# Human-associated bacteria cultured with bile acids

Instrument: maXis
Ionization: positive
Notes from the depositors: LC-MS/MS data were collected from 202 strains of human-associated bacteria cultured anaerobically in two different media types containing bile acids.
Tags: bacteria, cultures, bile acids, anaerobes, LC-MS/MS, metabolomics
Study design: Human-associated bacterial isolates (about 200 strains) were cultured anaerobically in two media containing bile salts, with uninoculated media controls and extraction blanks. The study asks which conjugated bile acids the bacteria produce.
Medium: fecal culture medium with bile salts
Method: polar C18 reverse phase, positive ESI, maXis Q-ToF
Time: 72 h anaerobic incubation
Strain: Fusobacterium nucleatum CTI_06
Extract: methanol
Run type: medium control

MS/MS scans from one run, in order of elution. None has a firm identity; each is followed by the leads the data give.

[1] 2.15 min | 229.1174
84.0440:100[C4H6NO+] 84.0816:23[C5H10N+] 86.0968:62[C5H12N+] 110.0732:25 116.0726:60 141.9567:10 142.1022:9 145.9105:12 150.9802:10 163.9398:9 176.1162:12 183.1115:15 185.1069:10 212.9215:9
Interpretation: Best ion formula, uncertain: C10H17N2O4+. Class: Carboxylic acids and derivatives. Confidence 0.80.

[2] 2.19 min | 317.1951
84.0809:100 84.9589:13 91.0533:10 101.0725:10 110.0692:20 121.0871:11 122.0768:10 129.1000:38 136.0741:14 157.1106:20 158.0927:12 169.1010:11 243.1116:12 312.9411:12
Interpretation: Fragments with one fitting formula: 169.1010 C13H13+, 84.0809 C5H10N+.

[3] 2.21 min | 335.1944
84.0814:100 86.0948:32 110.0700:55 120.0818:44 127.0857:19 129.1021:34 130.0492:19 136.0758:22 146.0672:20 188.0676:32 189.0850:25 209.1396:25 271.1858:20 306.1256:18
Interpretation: Fragments with one fitting formula: 130.0492 C5H8NO3+, 84.0814 C5H10N+.

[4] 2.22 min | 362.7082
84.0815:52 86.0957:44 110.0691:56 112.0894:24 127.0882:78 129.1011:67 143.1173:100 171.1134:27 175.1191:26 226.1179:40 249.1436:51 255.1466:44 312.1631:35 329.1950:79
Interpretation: Fragments with one fitting formula: 86.0957 C5H12N+, 84.0815 C5H10N+.

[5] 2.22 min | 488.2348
84.0810:31[C5H10N+] 86.0597:100[C4H8NO+] 110.0726:36 129.1026:35[C6H13N2O+] 143.0809:50[C6H11N2O2+] 143.1146:21 169.0976:16[C8H13N2O2+] 171.0756:73[C7H11N2O3+] 187.1068:20[C8H15N2O3+] 189.0830:17 205.0828:19[C7H13N2O5+] 241.1321:17 318.1306:100[C12H20N3O7+] 319.1297:20
Interpretation: Best ion formula, uncertain: C20H34N5O9+. Class: Carboxylic acids and derivatives. Confidence 0.66.
Structure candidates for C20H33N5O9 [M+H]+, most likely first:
  Ac-SDKP, CC(=O)NC(CO)C(=O)NC(CC(=O)O)C(=O)NC(CCCCN)C(=O)N1CCCC1C(=O)O: 0.30
  CC(C)CC(NC(=O)CN)C(=O)N1CC(O)CC1C(=O)NCC(=O)NC(CCC(=O)O)C(=O)O: 0.09
  CC(C)CC(NC(=O)C(N)CC(=O)O)C(=O)N1CC(O)CC1C(=O)NCC(=O)NC(C)C(=O)O (in silico): 0.05
  other: 0.56

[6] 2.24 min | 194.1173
84.0806:7[C5H10N+] 91.0570:4 98.0606:16[C5H8NO+] 103.0528:4 107.0492:49[C7H7O+] 109.0556:4 122.0612:4 135.0441:100[C8H7O2+] 136.0464:11 137.0747:4 150.0870:4 188.9218:4 190.9592:4 194.1187:19[C11H16NO2+ precursor]
Interpretation: C11H16NO2+; most likely C11H15NO2 as [M+H]+. No structure assigned. This scan alone may not settle the call. Confidence 0.79.

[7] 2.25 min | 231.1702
79.0528:7 84.0437:19[C4H6NO+] 84.0824:35 84.9226:6 86.0960:73[C5H12N+] 98.0793:7 112.0774:9 116.0697:100[C5H10NO2+] 145.0855:7[C7H13O3+] 147.1115:6 156.0822:7 156.1026:6[C8H14NO2+] 183.1174:9 188.0458:8
Interpretation: C11H23N2O3+; most likely C11H22N2O3 as [M+H]+. No structure assigned. Class: Carboxylic acids and derivatives. Confidence 0.80.

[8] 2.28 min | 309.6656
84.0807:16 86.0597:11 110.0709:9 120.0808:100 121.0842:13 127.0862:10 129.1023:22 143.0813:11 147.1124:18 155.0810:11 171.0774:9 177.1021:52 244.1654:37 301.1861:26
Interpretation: Fragments with one fitting formula: 86.0597 C4H8NO+, 84.0807 C5H10N+.

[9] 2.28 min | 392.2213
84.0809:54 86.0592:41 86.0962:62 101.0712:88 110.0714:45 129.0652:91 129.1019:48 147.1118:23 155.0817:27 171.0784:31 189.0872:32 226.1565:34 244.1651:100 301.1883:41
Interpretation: Candidate ion formulas, none certain: C17H34N3O5S+ (97% of fragment height). Fragments with one fitting formula: 147.1118 C6H15N2O2+, 129.0652 C5H9N2O2+, 101.0712 C4H9N2O+, 86.0962 C5H12N+, 86.0592 C4H8NO+, 84.0809 C5H10N+.

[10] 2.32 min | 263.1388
84.0442:30[C4H6NO+] 84.0811:94[C5H10N+] 86.0962:80[C5H12N+] 91.0533:38[C7H7+] 104.0538:24 110.0710:100 120.0803:95[C8H10N+] 129.1008:50 130.0647:29[C9H8N+] 132.0766:23 157.0786:22 166.0910:22 175.0876:31[C10H11N2O+] 203.0819:26[C11H11N2O2+]
Interpretation: Best ion formula, uncertain: C14H19N2O3+. Confidence 0.90.

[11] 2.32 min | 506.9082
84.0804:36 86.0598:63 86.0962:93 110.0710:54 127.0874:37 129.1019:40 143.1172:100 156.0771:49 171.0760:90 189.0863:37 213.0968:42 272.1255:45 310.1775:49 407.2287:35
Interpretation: Fragments with one fitting formula: 171.0760 C7H11N2O3+, 127.0874 C6H11N2O+, 110.0710 C5H8N3+, 86.0962 C5H12N+, 86.0598 C4H8NO+, 84.0804 C5H10N+.

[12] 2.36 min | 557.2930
86.0593:18[C4H8NO+] 86.0957:14[C5H12N+] 127.0866:35[C6H11N2O+] 129.1008:35 143.1183:12[C7H15N2O+] 155.0819:47[C7H11N2O2+] 157.0966:24[C7H13N2O2+] 171.0762:27[C7H11N2O3+] 244.1286:11[C10H18N3O4+] 245.1136:100 246.1144:14 268.1266:10 302.1362:53 555.3167:12
Interpretation: C24H41N6O9+; most likely C24H40N6O9 as [M+H]+. No structure assigned. Confidence 0.78.
Structure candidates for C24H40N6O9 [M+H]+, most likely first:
  CC(C)C(NC(=O)CN)C(=O)NC(C(=O)NCC(=O)N1CCCC1C(=O)NC(CCC(=O)O)C(=O)O)C(C)C (in silico): 0.15
  other: 0.85

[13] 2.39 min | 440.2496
84.0811:8[C5H10N+] 86.0958:17[C5H12N+] 110.0706:9[C5H8N3+] 116.0691:15 127.0867:100[C6H11N2O+] 129.1015:12[C6H13N2O+] 155.0814:90[C7H11N2O2+] 156.0839:13 169.1335:14[C9H17N2O+] 173.0914:28[C7H13N2O3+] 183.1500:13[C10H19N2O+] 187.1080:7[C8H15N2O3+] 250.1547:10[C13H20N3O2+] 272.1577:10[C7H22N5O6+]
Interpretation: Tentatively CC(C)CC(NC(=O)C1CCCN1C(=O)CN)C(=O)NCC(=O)N1CCCC1C(=O)O or a related isomer (C20H33N5O6, [M+H]+). Class: Polypeptides. Confidence 0.51.
Structure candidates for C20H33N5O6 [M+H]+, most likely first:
  CC(C)CC(NC(=O)C1CCCN1C(=O)CN)C(=O)NCC(=O)N1CCCC1C(=O)O: 0.39
  CCC(C)C(NC(=O)C1CCCN1C(=O)CN)C(=O)NCC(=O)N1CCCC1C(=O)O: 0.15
  other: 0.46

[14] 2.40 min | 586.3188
86.0599:27[C4H8NO+] 86.0956:12[C5H12N+] 143.0813:15[C6H11N2O2+] 143.1181:10[C7H15N2O+] 155.0826:17 171.0761:100[C7H11N2O3+] 188.1014:11 229.1539:33[C11H21N2O3+] 242.1484:31 270.1442:58[C12H20N3O4+] 286.1745:12 341.1805:24 399.2240:28[C18H31N4O6+] 416.2163:24
Interpretation: C25H44N7O9+; most likely C25H43N7O9 as [M+H]+. No structure assigned. Confidence 0.80.

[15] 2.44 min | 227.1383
84.0453:19[C4H6NO+] 86.0593:61[C4H8NO+] 86.0964:86[C5H12N+] 114.0552:72[C5H8NO2+] 114.0911:28[C6H12NO+] 124.1109:25 134.0602:14[C8H8NO+] 136.1123:45[C9H14N+] 153.1375:53 181.1321:22 182.1145:12 199.1415:25 212.0384:11 227.1394:100[C11H19N2O3+ precursor]
Interpretation: Tentatively cyclo(L-Leu-L-4-Hyp), CC(C)CC1NC(=O)C2CC(O)CN2C1=O or a related isomer (C11H18N2O3, [M+H]+). Class: Carboxylic acids and derivatives. This scan alone may not settle the call. Confidence 0.54.
Structure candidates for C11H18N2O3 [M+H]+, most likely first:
  cyclo(L-Leu-L-4-Hyp), CC(C)CC1NC(=O)C2CC(O)CN2C1=O: 0.34
  cyclo(2-Hydroxy-Pro-Leu), CC(C)CC1NC(=O)C2(O)CCCN2C1=O: 0.13
  Staphyloamide A, CCC(C)C1NC(=O)C2(O)CCCN2C1=O: 0.07
  CCC(C)C1NC(=O)C2CC(O)CN2C1=O: 0.05
  other: 0.41

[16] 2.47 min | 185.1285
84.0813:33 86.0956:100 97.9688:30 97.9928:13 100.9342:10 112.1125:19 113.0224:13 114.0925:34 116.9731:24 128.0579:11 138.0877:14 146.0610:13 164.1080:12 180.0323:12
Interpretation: Best ion formula, uncertain: C9H17N2O2+.

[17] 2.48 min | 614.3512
86.0596:30[C4H8NO+] 86.0964:14[C5H12N+] 129.1022:37[C6H13N2O+] 157.0959:23 171.0766:21[C7H11N2O3+] 189.0857:100 197.1632:21 225.1600:17[C12H21N2O2+] 228.1367:14 256.1640:16 313.1871:34 327.2026:22 398.2751:36 426.2735:21
Interpretation: C27H48N7O9+; most likely C27H47N7O9 as [M+H]+. No structure assigned. Confidence 0.86.

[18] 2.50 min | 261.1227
82.0659:5[C5H8N+] 84.0807:5[C5H10N+] 86.0597:16[C4H8NO+] 86.0961:5[C5H12N+] 91.0547:6[C7H7+] 103.0561:4 120.0804:100[C8H10N+] 121.0829:6 160.1125:8[C11H14N+] 170.0676:16[C7H10N2O3+•] 170.0965:8[C12H12N+] 171.0714:4 187.1233:7[C12H15N2+] 215.1171:7[C13H15N2O+]
Interpretation: [M+H]+ of C14H16N2O3; best candidate, uncertain: cyclo(Phe-4-Hyp), O=C1C(Cc2ccccc2)N=C(O)C2CC(O)CN12. Class: Carboxylic acids and derivatives. Confidence 0.53.
Structure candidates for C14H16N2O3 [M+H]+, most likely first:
  cyclo(Phe-4-Hyp), O=C1C(Cc2ccccc2)N=C(O)C2CC(O)CN12: 0.53
  cyclo(-L-Phe-D-6-Hyp), O=C1C(Cc2ccccc2)N=C(O)C2(O)CCCN12: 0.12
  3S-hydroxylcyclo(S-Pro-S-Phe), O=C1NC(Cc2ccccc2)C(=O)N2C(O)CCC12: 0.07
  O=C1NC(Cc2ccccc2)C(=O)N2CCC(O)C12: 0.04
  other: 0.24

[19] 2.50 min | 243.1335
84.0445:63[C4H6NO+] 84.0825:13 86.0959:100[C5H12N+] 96.0457:10 100.0421:6 107.0517:9 120.0789:7 129.0636:7 132.0991:7 167.0665:6 195.1481:6 197.1303:9 198.1311:7 238.0417:6
Interpretation: C11H19N2O4+; most likely C11H18N2O4 as [M+H]+. No structure assigned. Class: Carboxylic acids and derivatives. This scan alone may not settle the call. Confidence 0.70.
Structure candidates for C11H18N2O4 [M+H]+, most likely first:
  Pyroglutamylleucine, CC(C)CC(NC(=O)C1CCC(=O)N1)C(=O)O: 0.13
  other: 0.87

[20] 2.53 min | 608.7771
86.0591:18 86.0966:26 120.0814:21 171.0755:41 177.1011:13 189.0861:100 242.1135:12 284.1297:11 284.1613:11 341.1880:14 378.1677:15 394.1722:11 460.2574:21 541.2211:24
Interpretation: Fragments with one fitting formula: 120.0814 C8H10N+, 86.0966 C5H12N+, 86.0591 C4H8NO+.

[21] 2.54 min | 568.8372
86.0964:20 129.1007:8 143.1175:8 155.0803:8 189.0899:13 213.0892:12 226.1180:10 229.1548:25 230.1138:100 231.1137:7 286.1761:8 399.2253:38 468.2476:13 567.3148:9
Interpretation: Fragments with one fitting formula: 86.0964 C5H12N+.

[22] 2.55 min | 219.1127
91.0545:16[C7H7+] 103.0523:16 104.0496:4 105.0685:5 113.0349:9[C4H5N2O2+] 118.0644:8[C8H8N+] 120.0804:100[C8H10N+] 128.0594:8 129.0669:6 146.0936:17 163.0787:4 176.0245:4 181.0669:4 195.0977:4
Interpretation: C12H15N2O2+; most likely C12H14N2O2 as [M+H]+. No structure assigned. Class: Carboxylic acids and derivatives. This scan alone may not settle the call. Confidence 0.92.
Structure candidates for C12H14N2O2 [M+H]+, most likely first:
  Cyclo(L-Phe-Ala), CC1NC(=O)C(Cc2ccccc2)NC1=O: 0.47
  other: 0.53

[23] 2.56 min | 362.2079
84.0440:23[C4H6NO+] 84.0812:52[C5H10N+] 86.0969:100[C5H12N+] 88.0390:26[C3H6NO2+] 104.0535:35 120.0806:75[C8H10N+] 129.0997:41 130.0486:25 146.0611:33 156.1025:27[C8H14NO2+] 159.0911:24[C10H11N2+] 169.1328:63[C9H17N2O+] 201.1217:72 333.0498:27
Interpretation: Best ion formula, uncertain: C19H28N3O4+. Confidence 0.64.

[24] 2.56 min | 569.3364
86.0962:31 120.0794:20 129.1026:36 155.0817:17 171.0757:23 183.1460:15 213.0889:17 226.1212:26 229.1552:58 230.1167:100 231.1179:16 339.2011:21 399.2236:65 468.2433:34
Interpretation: Fragments with one fitting formula: 171.0757 C7H11N2O3+, 129.1026 C6H13N2O+, 86.0962 C5H12N+.

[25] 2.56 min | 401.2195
86.0964:33[C5H12N+] 116.0692:39 129.1029:43[C6H13N2O+] 130.0652:43[C9H8N+] 132.0811:42[C9H10N+] 136.0749:35[C8H10NO+] 159.0889:79 186.1270:57[C13H16N+] 187.0858:34[C11H11N2O+] 213.1364:32 229.1532:51 241.1305:68[C10H17N4O3+] 258.1617:100[C17H22O2+•] 299.0705:32
Interpretation: Tentatively CC(C)C(NC(=O)C(N)Cc1c[nH]c2ccccc12)C(=O)N1CCCC1C(=O)O or a related isomer (C21H28N4O4, [M+H]+). Class: Carboxylic acids and derivatives. This scan alone may not settle the call. Confidence 0.51.
Structure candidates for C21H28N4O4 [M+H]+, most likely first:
  CC(C)C(NC(=O)C(N)Cc1c[nH]c2ccccc12)C(=O)N1CCCC1C(=O)O: 0.31
  other: 0.69

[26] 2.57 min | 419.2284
84.0443:22[C4H6NO+] 84.0821:24 86.0605:19[C4H8NO+] 86.0964:58[C5H12N+] 110.0714:19[C5H8N3+] 116.0682:17 120.0812:26[C8H10N+] 127.0869:100[C6H11N2O+] 141.0638:16 155.0830:72 188.0698:15[C11H10NO2+] 263.1370:49 264.1415:28 274.1183:17[C14H16N3O3+]
Interpretation: C21H31N4O5+; most likely C21H30N4O5 as [M+H]+. No structure assigned. This scan alone may not settle the call. Confidence 0.90.
Structure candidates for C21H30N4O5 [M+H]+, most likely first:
  CC(C)C(N)C(=O)NCC(=O)N1CCCC1C(=O)NC(Cc1ccccc1)C(=O)O (in silico): 0.16
  other: 0.84

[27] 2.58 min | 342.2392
84.0806:23[C5H10N+] 86.0963:75[C5H12N+] 110.0707:30[C5H8N3+] 129.0978:19 139.0841:14 140.0818:20[C6H10N3O+] 152.0790:16 157.1094:17 169.1052:34 181.1356:16 183.1500:69[C10H19N2O+] 186.1351:18 214.1293:28 229.1543:100[C11H21N2O3+]
Interpretation: C17H32N3O4+; most likely C17H31N3O4 as [M+H]+. No structure assigned. Confidence 0.81.
Structure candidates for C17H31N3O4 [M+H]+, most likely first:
  diprotin A, CCC(C)C(N)C(=O)N1CCCC1C(=O)NC(C(=O)O)C(C)CC: 0.28
  Leu-Pro-Ile, CCC(C)C(NC(=O)C1CCCN1C(=O)C(N)CC(C)C)C(=O)O: 0.12
  Ile-Pro-Leu, CCC(C)C(N)C(=O)N1CCCC1C(=O)NC(CC(C)C)C(=O)O: 0.10
  other: 0.50

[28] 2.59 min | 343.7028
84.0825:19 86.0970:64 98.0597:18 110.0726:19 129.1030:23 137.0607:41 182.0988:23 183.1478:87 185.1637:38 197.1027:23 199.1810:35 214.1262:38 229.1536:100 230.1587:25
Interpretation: Fragments with one fitting formula: 129.1030 C6H13N2O+, 86.0970 C5H12N+.

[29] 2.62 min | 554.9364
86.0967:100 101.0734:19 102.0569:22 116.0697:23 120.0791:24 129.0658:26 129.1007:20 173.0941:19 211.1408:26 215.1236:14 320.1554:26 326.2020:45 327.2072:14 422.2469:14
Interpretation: Fragments with one fitting formula: 129.0658 C5H9N2O2+, 116.0697 C5H10NO2+, 86.0967 C5H12N+.
